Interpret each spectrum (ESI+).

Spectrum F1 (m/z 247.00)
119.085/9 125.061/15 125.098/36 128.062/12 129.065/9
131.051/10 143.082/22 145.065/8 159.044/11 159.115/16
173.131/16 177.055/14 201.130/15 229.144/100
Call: Not annotated. tR 624 s.

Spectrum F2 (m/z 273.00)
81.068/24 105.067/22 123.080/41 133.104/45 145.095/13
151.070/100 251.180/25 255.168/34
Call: Likely inorganic or metal-containing ion. This scan alone may not settle the call. Estimated probability 0.78. tR 624 s.

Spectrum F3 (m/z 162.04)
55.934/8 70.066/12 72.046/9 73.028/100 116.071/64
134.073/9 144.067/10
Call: Low-mass fragments fit 73.028 C3H5O2+. tR 624 s.

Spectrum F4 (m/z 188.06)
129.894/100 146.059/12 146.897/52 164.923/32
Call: Likely inorganic or metal-containing ion. This scan alone may not settle the call. Estimated probability 0.78. tR 625 s.

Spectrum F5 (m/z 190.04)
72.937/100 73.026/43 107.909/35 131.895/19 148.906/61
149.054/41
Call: Likely inorganic or metal-containing ion. This scan alone may not settle the call. Estimated probability 0.78. tR 625 s.

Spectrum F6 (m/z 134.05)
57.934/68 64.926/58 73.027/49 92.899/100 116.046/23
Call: Likely inorganic or metal-containing ion. This scan alone may not settle the call. Estimated probability 0.78. tR 625 s.

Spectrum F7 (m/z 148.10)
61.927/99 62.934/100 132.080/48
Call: Likely inorganic or metal-containing ion. This scan alone may not settle the call. Estimated probability 0.78. tR 625 s.

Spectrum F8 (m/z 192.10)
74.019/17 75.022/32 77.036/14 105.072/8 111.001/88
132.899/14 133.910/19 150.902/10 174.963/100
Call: Likely inorganic or metal-containing ion. This scan alone may not settle the call. Estimated probability 0.78. tR 625 s.

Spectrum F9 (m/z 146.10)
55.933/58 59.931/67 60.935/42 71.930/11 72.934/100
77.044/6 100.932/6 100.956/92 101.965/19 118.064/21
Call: Likely inorganic or metal-containing ion. Estimated probability 0.80. tR 625 s.

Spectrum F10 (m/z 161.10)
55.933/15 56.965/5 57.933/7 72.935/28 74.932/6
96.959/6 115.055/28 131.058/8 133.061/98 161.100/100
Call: Likely inorganic or metal-containing ion. This scan alone may not settle the call. Estimated probability 0.78. The spectrum may be mixed. tR 626 s.

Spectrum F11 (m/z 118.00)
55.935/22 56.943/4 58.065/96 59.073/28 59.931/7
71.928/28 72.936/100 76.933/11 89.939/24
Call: Likely inorganic or metal-containing ion. Estimated probability 0.80. tR 626 s.

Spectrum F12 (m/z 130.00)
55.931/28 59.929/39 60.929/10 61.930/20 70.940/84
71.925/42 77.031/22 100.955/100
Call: Likely inorganic or metal-containing ion. Estimated probability 0.80. tR 626 s.

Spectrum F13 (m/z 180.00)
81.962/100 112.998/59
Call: Likely inorganic or metal-containing ion. This scan alone may not settle the call. Estimated probability 0.78. tR 626 s.

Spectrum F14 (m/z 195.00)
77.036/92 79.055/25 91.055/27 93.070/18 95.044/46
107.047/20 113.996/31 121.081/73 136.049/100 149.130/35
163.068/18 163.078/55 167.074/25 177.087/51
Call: Unassigned. tR 626 s.

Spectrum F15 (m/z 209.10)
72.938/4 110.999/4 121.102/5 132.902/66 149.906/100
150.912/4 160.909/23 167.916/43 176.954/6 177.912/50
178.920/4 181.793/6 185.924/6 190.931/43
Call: Likely inorganic or metal-containing ion. Estimated probability 0.80. tR 626 s.

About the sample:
Organism: Mus musculus
Mass spectrometer: ABI Sciex 5600 TripleTOF
Study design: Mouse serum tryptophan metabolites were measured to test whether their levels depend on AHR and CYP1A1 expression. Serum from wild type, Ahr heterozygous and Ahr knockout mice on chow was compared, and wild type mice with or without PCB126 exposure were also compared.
Material: serum
Treatment: none (chow diet)
Genotype: Ahr knockout (Ahr-/-)
This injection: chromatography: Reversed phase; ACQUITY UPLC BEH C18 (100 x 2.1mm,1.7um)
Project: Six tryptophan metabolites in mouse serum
